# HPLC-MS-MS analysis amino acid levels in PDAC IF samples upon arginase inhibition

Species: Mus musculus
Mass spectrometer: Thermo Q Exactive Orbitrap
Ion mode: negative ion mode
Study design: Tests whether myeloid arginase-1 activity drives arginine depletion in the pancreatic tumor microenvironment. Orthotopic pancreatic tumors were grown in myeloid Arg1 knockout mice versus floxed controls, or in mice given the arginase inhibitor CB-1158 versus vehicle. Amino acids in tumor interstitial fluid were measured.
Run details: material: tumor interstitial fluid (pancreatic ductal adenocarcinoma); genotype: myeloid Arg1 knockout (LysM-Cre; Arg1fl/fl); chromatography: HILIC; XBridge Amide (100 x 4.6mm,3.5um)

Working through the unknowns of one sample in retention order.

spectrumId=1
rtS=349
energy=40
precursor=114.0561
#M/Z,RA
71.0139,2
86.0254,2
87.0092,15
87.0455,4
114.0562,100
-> Tentative composition C5H8NO2-. A better scan would help confirm this.

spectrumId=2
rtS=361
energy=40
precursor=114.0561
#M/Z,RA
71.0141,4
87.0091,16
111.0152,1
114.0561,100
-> The ion is C5H8NO2-. A better scan would help confirm this.

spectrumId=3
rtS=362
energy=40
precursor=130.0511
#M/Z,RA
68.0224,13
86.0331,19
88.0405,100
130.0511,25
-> Tentative composition C5H8NO3-. The spectrum may be mixed.
Peak formulas, by exact mass: 88.0405 C3H6NO2- (C2H2O lost); 130.0511 precursor

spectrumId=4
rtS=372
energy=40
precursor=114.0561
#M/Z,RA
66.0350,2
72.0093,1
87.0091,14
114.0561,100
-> Tentative composition C5H8NO2-.

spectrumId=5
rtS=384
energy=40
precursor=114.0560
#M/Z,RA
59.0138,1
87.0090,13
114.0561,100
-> Tentative composition C5H8NO2-.

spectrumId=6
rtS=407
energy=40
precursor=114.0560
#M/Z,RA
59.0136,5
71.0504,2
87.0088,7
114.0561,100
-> Ion C5H8NO2-, likely [M-H]- of C5H9NO2; structure open.

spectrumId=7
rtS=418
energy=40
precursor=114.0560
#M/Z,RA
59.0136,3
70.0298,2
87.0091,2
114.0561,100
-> Ion C5H8NO2-, likely [M-H]- of C5H9NO2; structure open.
Peak formulas, by exact mass: 59.0136 C2H3O2- (C3H5N lost); 70.0298 C3H4NO- (C2H4O lost); 114.0561 precursor

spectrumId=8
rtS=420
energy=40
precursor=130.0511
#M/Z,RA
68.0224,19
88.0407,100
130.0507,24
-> The ion is C5H8NO3-. A better scan would help confirm this. The spectrum may be mixed.
Peak formulas, by exact mass: 88.0407 C3H6NO2- (C2H2O lost); 130.0507 precursor
